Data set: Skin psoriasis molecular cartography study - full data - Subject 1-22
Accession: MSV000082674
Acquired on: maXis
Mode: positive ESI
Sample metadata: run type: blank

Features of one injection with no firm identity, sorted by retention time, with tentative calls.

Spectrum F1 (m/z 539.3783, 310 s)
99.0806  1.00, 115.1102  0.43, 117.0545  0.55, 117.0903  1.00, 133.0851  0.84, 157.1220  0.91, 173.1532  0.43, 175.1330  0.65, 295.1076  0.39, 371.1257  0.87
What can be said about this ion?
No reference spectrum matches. Candidate ion formulas, none certain: C27H55O10+ (72% of fragment height). Small ions: 117.0545 C5H9O3+.

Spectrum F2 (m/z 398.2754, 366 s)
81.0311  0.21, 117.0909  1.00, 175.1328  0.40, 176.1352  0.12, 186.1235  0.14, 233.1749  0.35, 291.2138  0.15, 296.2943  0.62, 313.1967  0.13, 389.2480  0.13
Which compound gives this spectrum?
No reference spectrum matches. No formula scored well.

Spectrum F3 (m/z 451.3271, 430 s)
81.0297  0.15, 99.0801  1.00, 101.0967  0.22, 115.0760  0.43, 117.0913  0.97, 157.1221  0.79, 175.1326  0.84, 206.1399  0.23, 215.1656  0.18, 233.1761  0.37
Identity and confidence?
Likely formula C23H46O8 ([M+H]+, ion C23H47O8+). Confidence 0.71.
Peak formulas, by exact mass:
  233.1761 = C12H25O4+
  215.1656 = C12H23O3+
  175.1326 = C9H19O3+
  157.1221 = C9H17O2+
  117.0913 = C6H13O2+
  115.0760 = C6H11O2+
  101.0967 = C6H13O+
  99.0801 = C6H11O+

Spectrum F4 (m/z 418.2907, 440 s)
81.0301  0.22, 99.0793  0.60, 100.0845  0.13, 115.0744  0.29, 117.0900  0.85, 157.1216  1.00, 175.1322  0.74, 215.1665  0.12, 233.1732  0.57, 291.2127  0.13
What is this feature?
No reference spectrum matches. Candidate ion formulas, none certain: C20H40N3O6+ (84% of fragment height).
